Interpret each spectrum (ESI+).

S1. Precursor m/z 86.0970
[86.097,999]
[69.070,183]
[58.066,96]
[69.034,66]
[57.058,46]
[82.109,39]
Likely formula C5H11N ([M+H]+, ion C5H12N+). (p = 0.88). It comes off at 501 s.
Peaks: 58.066 C3H8N+ (C2H4 lost); 69.070 C5H9+ (NH3 lost); 86.097 C5H12N+ (precursor)
Candidates for C5H11N [M+H]+, with the chance of each: Piperidine, C1CCNCC1: 0.40; 3-methylbutan-1-imine, CC(C)CC=N: 0.10; 2-methylbutan-1-imine, CCC(C)C=N: 0.04; other: 0.46

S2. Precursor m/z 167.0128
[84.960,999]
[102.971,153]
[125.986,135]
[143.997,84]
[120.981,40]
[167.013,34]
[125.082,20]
Likely inorganic or metal-containing ion. (p = 0.80). It comes off at 503 s.

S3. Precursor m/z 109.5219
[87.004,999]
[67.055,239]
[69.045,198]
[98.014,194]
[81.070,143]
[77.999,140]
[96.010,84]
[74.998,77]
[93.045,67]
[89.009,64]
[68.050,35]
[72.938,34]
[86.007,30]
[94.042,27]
Unknown. It comes off at 505 s.

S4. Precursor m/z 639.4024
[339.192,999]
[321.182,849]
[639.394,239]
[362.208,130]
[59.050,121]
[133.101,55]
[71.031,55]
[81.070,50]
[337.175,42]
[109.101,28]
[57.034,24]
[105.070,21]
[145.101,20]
Best ion formula, uncertain: C40H56NaO5+. This ion alone may not settle the call. (p = 0.64). It comes off at 508 s.
Peaks: 59.050 C3H7O+; 81.070 C6H9+; 133.101 C10H13+; 321.182 C20H26NaO2+; 339.192 C20H28NaO3+

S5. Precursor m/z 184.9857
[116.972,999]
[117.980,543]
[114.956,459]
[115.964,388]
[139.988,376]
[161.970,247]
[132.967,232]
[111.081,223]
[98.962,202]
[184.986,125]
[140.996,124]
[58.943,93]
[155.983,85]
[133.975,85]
Likely inorganic or metal-containing ion. (p = 0.80). It comes off at 509 s.

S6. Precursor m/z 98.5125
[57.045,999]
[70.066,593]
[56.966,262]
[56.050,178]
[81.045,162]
Not annotated. It comes off at 509 s.

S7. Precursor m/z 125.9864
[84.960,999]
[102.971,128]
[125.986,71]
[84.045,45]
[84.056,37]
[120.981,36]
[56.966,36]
Likely calcium adduct ion: CaC3H4NO2+. (p = 0.65). It comes off at 509 s.

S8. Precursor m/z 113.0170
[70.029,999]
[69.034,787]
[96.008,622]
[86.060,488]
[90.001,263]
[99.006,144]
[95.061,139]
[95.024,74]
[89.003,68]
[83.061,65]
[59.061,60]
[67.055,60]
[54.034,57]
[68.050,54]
By mass alone: 54.034 C3H4N+. It comes off at 512 s.

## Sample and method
Instrument: Q Exactive Plus
Study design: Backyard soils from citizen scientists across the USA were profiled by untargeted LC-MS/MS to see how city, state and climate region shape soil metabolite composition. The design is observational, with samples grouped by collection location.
Run details: extract: methanol/dichloromethane/ethyl acetate/acetonitrile 1:1:1:1; method: C18 reverse phase, positive mode, Q Exactive Plus; state: CA; material: backyard soil; setting: city: Ladera Ranch
Study: Universtiy of Oklahoma USA soils 2019
Keywords: soil, citizen science
